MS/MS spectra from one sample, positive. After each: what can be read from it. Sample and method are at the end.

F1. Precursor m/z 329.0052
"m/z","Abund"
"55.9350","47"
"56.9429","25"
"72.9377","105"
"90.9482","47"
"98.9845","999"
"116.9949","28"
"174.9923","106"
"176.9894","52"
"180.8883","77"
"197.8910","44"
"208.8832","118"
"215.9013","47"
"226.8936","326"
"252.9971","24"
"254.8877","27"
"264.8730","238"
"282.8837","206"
Best ion formula, uncertain: C9H19Cl3O4P+. What was isolated is the M+2 isotope of that ion. The spectrum may be mixed. tR 0.4 min. CE 57.

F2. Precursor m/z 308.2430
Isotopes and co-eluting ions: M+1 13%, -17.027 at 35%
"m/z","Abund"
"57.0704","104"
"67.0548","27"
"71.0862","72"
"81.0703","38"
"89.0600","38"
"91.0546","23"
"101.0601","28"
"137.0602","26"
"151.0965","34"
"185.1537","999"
Ranked ion formulas (unconfirmed): C15H34NO5+ (60% of fragment height). Assuming C15H34NO5+: peaks explained: 71.0862 C5H11+, 57.0704 C4H9+. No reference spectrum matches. tR 0.4 min. CE 57.

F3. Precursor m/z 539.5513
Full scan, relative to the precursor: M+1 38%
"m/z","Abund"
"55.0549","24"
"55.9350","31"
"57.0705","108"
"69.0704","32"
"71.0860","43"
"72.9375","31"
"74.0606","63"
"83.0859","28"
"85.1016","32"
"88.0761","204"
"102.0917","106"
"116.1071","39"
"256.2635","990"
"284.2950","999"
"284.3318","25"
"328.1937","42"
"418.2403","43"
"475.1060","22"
Best ion formula, uncertain: C34H71N2O2+. (p = 0.73). tR 0.4 min. CE 57.
Peak assignments: 284.2950 C18H38NO+ | 256.2635 C16H34NO+ | 102.0917 C5H12NO+ | 88.0761 C4H10NO+ | 74.0606 C3H8NO+ | 71.0860 C5H11+ | 57.0705 C4H9+

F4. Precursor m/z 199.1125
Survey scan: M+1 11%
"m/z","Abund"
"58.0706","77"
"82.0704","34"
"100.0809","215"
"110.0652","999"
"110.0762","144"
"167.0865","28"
Best ion formula, uncertain: C14H15O+. May be an in-source fragment. Much of the strong signal is not assigned to this ion. tR 0.4 min. CE 57.

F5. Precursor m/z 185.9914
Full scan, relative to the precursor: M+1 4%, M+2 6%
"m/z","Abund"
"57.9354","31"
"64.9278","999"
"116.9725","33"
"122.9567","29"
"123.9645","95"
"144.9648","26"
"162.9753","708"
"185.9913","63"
Likely inorganic or metal-containing ion. (p = 0.65). tR 0.4 min. CE 57.

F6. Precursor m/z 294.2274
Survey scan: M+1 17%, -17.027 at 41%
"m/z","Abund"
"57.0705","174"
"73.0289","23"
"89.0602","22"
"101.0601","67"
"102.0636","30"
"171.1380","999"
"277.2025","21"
Composition C14H32NO5+; not identified further. Much of the strong signal is not assigned to this ion. tR 0.4 min. CE 57.

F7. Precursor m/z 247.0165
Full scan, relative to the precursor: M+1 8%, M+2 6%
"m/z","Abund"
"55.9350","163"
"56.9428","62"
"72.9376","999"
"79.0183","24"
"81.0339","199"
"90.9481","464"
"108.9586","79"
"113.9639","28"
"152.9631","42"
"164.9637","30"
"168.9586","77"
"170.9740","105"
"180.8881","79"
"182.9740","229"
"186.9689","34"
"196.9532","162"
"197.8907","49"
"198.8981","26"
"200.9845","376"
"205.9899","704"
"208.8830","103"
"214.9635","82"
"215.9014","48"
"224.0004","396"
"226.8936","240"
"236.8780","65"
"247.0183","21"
Likely inorganic or metal-containing ion. (p = 0.65). tR 0.4 min. CE 57.

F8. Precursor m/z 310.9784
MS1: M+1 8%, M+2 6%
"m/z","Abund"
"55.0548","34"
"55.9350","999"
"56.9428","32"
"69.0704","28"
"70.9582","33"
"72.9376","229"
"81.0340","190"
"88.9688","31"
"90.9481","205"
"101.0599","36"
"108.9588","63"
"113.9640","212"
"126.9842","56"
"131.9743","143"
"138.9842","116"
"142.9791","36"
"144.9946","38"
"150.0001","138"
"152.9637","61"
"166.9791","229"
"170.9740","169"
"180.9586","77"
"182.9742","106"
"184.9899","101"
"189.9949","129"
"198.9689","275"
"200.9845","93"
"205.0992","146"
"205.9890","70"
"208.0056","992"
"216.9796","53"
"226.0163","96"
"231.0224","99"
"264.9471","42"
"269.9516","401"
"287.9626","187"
Likely inorganic or metal-containing ion. (p = 0.65). tR 0.4 min. CE 57.

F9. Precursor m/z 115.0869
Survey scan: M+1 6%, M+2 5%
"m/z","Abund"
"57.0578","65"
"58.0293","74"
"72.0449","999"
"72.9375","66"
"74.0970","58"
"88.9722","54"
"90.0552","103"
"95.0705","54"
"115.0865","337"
By mass alone: 72.0449 C3H6NO+, 58.0293 C2H4NO+. Ranked ion formulas (unconfirmed): C5H11N2O+ (54% of fragment height). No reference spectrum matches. tR 0.4 min. CE 57.

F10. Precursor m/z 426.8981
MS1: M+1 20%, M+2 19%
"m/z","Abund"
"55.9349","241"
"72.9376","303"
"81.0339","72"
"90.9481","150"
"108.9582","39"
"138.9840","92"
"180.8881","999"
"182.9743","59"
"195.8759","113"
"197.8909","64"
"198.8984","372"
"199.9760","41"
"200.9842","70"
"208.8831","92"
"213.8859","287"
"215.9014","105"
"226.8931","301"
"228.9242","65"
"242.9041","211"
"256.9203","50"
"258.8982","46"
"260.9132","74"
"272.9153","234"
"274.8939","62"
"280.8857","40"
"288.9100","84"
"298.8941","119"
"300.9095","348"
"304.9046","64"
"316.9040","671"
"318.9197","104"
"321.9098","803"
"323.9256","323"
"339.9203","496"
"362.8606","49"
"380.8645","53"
Likely inorganic or metal-containing ion. (p = 0.65). tR 0.4 min. CE 57.

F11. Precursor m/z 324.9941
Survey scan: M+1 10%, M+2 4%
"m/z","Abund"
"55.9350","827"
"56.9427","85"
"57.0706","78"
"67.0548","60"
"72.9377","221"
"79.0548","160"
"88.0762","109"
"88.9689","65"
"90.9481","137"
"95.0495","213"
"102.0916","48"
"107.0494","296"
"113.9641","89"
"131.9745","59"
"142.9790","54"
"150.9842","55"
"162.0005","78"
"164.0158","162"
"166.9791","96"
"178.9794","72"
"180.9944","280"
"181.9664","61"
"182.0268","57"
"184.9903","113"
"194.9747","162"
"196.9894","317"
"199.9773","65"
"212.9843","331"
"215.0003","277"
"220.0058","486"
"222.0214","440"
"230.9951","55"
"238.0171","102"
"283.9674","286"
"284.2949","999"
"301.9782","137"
Likely iron adduct ion: FeC11H13N2O4S+. (p = 0.72). tR 0.4 min. CE 57.

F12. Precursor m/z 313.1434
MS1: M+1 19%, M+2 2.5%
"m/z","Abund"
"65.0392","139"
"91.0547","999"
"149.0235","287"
Likely Benzyl butyl phthalate, CCCCOC(=O)c1ccccc1C(=O)OCc1ccccc1 or a close isomer (C19H20O4, [M+H]+). (p = 0.85). tR 0.4 min. CE 57.
Peak assignments: 149.0235 C8H5O3+ (loss of C11H16O) | 91.0547 C7H7+ | 65.0392 C5H5+
Possible structures for C19H20O4 [M+H]+ (probability): 0.85 Benzyl butyl phthalate, CCCCOC(=O)c1ccccc1C(=O)OCc1ccccc1 | 0.15 not listed

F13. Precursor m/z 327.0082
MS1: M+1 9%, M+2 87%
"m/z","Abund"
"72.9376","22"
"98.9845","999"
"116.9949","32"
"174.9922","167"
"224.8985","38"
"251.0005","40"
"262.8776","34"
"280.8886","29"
Best ion formula, uncertain: C9H19Cl3O4P+. tR 0.4 min. CE 57.

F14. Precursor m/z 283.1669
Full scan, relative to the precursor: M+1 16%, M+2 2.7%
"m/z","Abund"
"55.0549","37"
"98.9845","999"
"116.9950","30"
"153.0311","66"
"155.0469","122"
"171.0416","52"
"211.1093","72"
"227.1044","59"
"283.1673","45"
Best ion formula, uncertain: C17H24NaO2+. Another ion of the same compound would help confirm this. (p = 0.89). tR 0.4 min. CE 57.
Peak assignments: 283.1673 C17H24NaO2+ (precursor) | 227.1044 C13H16NaO2+ (loss of C4H8) | 211.1093 C13H16NaO+ (loss of C4H8O) | 171.0416 C9H8NaO2+ (loss of C8H16) | 155.0469 C9H8NaO+ (loss of C8H16O) | 153.0311 C9H6NaO+ (loss of C8H18O)

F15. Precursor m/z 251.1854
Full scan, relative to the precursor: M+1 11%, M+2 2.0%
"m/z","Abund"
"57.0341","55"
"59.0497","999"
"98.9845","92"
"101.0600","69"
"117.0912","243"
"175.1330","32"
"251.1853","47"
[M+H]+ of C12H26O5; best candidate, uncertain: Tetrapropylene glycol, CC(O)COC(C)COC(C)COC(C)CO. Likely class: Organooxygen compounds. (p = 0.53). tR 0.4 min. CE 57.
Peak assignments: 251.1853 C12H27O5+ (precursor) | 117.0912 C6H13O2+ (loss of C6H14O3) | 101.0600 C5H9O2+ (loss of C7H18O3) | 59.0497 C3H7O+ (loss of C9H20O4) | 57.0341 C3H5O+ (loss of C9H22O4)
Possible structures for C12H26O5 [M+H]+ (probability): 0.53 Tetrapropylene glycol, CC(O)COC(C)COC(C)COC(C)CO | 0.07 CC(O)COCC(C)OC(C)COCC(C)O | 0.06 1-[2-[2-(2-hydroxypropoxy)propoxy]propoxy]propan-2-ol, CC(O)COCC(C)OCC(C)OCC(C)O | 0.04 3-[3-[3-(3-hydroxypropoxy)propoxy]propoxy]propan-1-ol, OCCCOCCCOCCCOCCCO | 0.30 not listed

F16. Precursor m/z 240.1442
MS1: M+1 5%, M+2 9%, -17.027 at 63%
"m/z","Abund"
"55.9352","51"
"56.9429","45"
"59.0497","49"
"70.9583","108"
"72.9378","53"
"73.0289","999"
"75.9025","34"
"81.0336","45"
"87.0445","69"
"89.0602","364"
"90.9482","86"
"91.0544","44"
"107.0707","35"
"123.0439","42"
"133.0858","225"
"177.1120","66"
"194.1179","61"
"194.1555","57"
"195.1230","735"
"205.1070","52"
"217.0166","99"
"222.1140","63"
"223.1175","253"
Likely 2-[2-[2-(2-hydroxyethoxy)ethoxy]ethoxy]ethyl formate, O=COCCOCCOCCOCCO (C9H18O6, [M+NH4]+). Likely class: Carboxylic acids and derivatives. (p = 0.72). tR 0.5 min. CE 57.
Peak assignments: 223.1175 C9H19O6+ (loss of NH3) | 205.1070 C9H17O5+ (loss of H2O + NH3) | 195.1230 C8H19O5+ (loss of CH3NO) | 177.1120 C8H17O4+ (piece *CCOCCOCCOCCO) | 133.0858 C6H13O3+ (piece *CCOCCOCCO) | 123.0439 C7H7O2+ (loss of C2H15NO4) | 91.0544 C7H7+ (loss of C2H15NO6) | 89.0602 C4H9O2+ (piece *CCOCCO) | 87.0445 C4H7O2+ (loss of C5H15NO4) | 81.0336 C5H5O+ (loss of C4H17NO5) | 73.0289 C3H5O2+ (loss of C6H17NO4) | 59.0497 C3H7O+ (loss of C6H15NO5)
Possible structures for C9H18O6 [M+NH4]+ (probability): 0.72 2-[2-[2-(2-hydroxyethoxy)ethoxy]ethoxy]ethyl formate, O=COCCOCCOCCOCCO | 0.28 not listed

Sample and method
Acquired on: Thermo Q Exactive HF hybrid Orbitrap
Material: bacterial growth medium
Run type: medium control
Medium: Brain Heart Infusion
Sample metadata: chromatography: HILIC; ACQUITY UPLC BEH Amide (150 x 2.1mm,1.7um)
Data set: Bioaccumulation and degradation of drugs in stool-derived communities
